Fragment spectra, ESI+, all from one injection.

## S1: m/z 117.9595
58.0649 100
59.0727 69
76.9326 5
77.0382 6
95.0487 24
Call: Formula: undetermined. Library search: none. tR 9.2 min.

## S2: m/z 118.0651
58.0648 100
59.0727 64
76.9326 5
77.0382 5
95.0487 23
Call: Ion formula C8H8N+; adduct and structure open. tR 9.2 min.

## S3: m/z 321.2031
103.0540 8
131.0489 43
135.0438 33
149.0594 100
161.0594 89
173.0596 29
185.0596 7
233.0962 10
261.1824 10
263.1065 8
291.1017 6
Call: Fragments with one fitting formula: 103.0540 C8H7+. Formula: undetermined. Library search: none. tR 9.3 min.

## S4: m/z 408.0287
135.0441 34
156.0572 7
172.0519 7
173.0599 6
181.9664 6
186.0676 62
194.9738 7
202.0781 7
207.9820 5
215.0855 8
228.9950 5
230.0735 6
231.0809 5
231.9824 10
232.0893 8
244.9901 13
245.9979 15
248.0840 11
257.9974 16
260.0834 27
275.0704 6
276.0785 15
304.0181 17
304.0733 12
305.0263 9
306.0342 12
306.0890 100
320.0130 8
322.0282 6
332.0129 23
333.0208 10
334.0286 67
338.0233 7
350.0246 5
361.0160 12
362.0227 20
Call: Reads as calcium adduct ion (CaC17H17O7Cl+). tR 9.3 min.

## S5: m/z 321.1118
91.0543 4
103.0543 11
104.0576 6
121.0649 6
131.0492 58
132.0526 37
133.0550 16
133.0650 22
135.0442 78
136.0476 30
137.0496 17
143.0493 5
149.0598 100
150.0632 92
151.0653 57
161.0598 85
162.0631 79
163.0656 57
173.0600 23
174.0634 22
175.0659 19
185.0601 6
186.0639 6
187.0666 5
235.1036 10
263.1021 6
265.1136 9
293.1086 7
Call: Ion formula C20H17O4+; adduct and structure open. A better scan would help confirm this. Some main peaks are unassigned, so the spectrum may be mixed. tR 9.3 min.

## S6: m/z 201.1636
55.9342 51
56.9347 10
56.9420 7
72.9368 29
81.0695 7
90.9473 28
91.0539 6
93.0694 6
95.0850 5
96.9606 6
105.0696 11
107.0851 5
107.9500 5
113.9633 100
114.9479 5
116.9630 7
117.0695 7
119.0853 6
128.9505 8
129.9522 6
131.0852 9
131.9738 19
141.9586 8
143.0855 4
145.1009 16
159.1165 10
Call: Tentative composition C15H21+. Some main peaks are unassigned, so the spectrum may be mixed. tR 9.3 min.

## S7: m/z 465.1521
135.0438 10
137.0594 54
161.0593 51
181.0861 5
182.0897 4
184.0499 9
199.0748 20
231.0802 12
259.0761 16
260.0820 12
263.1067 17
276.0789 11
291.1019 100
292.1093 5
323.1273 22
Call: [M+Na]+ of C24H26O8; best candidate, uncertain: Dimeric coniferyl acetate, COc1cc(C2Oc3c(OC)cc(C=CCOC(C)=O)cc3C2COC(C)=O)ccc1O. tR 9.4 min.
Peaks:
- 323.1273 C20H19O4+
- 291.1019 C19H15O3+
- 263.1067 C18H15O2+
- 260.0820 C18H12O2+•
- 231.0802 C17H11O+
- 199.0748 C13H11O2+
- 181.0861 C10H13O3+
- 161.0593 C10H9O2+
- 137.0594 C8H9O2+
- 135.0438 C8H7O2+
Candidates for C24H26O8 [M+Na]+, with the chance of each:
- Dimeric coniferyl acetate, COc1cc(C2Oc3c(OC)cc(C=CCOC(C)=O)cc3C2COC(C)=O)ccc1O (0.64)
- none of these (0.36)

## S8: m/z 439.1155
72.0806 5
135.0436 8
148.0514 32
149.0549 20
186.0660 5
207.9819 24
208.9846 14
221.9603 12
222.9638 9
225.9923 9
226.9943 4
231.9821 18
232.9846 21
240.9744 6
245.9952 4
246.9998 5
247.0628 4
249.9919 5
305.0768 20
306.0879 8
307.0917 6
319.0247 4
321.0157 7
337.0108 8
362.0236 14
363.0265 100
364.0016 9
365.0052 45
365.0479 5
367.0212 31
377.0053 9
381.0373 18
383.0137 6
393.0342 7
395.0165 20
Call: Ion formula C22H24KO7+; adduct and structure open. This ion alone may not settle the call. Some main peaks are unassigned, so the spectrum may be mixed. tR 9.4 min.

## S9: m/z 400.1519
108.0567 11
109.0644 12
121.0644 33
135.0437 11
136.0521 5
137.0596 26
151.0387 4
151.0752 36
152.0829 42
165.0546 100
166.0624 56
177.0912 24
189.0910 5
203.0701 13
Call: Fragments with one fitting formula: 151.0752 C9H11O2+, 137.0596 C8H9O2+, 121.0644 C8H9O+, 109.0644 C7H9O+. Ranked ion formulas (unconfirmed): C18H27NO7P+ (score 0.15, explains 100%). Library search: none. tR 9.4 min.

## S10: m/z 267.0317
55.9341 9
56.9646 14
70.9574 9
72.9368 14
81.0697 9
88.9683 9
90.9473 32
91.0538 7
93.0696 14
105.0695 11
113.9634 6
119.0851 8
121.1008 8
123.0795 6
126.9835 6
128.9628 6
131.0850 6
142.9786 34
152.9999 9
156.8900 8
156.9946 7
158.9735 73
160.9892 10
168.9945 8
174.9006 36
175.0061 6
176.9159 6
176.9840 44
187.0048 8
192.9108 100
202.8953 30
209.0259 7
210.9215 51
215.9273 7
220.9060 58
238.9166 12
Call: Reads as inorganic or metal-containing ion. tR 9.4 min.

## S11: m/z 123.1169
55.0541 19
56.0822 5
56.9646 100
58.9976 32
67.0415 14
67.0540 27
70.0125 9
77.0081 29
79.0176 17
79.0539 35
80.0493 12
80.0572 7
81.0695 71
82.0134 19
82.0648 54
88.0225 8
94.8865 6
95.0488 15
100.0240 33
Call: Tentative composition C9H15+. May be an in-source fragment. tR 9.5 min.

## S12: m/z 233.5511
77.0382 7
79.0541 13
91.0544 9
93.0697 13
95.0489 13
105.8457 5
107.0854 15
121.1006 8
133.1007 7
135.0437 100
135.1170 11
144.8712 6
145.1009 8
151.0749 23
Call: Formula: undetermined. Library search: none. tR 9.5 min.

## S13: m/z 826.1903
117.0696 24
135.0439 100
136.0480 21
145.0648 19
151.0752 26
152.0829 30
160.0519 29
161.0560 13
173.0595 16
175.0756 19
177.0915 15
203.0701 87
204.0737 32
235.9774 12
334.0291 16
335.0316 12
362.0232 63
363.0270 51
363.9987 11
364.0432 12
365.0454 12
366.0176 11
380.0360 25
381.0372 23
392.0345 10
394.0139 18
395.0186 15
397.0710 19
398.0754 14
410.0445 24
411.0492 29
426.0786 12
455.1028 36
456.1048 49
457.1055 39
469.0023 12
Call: Fragments with one fitting formula: 151.0752 C9H11O2+, 117.0696 C9H9+. Formula: undetermined. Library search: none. tR 9.5 min.

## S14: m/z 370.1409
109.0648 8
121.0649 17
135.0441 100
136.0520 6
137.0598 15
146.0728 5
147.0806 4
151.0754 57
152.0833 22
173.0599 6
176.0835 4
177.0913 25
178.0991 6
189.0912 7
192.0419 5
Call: Fragments with one fitting formula: 151.0754 C9H11O2+, 137.0598 C8H9O2+, 121.0649 C8H9O+, 109.0648 C7H9O+. Ranked ion formulas (unconfirmed): C19H20N3O5+ (score 0.11, explains 93%); C17H25NO6P+ (score 0.08, explains 100%). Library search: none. tR 9.5 min.

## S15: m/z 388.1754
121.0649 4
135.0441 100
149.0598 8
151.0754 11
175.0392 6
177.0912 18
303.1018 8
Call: [M+NH4]+ of C21H22O6; best candidate, uncertain: Kusunokinin, COc1ccc(CC2COC(=O)C2Cc2ccc3c(c2)OCO3)cc1OC. Class: Furanoid lignans. tR 9.5 min.
Peaks:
- 303.1018 C20H15O3+ (CH11NO3 lost)
- 177.0912 C11H13O2+
- 175.0392 C10H7O3+
- 151.0754 C9H11O2+
- 149.0598 C9H9O2+
- 135.0441 C8H7O2+
- 121.0649 C8H9O+
Candidates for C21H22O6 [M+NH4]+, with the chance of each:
- Kusunokinin, COc1ccc(CC2COC(=O)C2Cc2ccc3c(c2)OCO3)cc1OC (0.54)
- none of these (0.46)

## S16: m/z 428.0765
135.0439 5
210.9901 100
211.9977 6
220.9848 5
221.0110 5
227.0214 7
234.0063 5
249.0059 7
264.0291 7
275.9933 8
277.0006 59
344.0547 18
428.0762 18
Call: Ranked ion formulas (unconfirmed): C18H20Cl2N3O5+ (score 0.09, explains 100%). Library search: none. tR 9.5 min.

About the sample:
Organism: Piper nigrum
Method: Orbitrap ID-X, LC-MS/MS
Study: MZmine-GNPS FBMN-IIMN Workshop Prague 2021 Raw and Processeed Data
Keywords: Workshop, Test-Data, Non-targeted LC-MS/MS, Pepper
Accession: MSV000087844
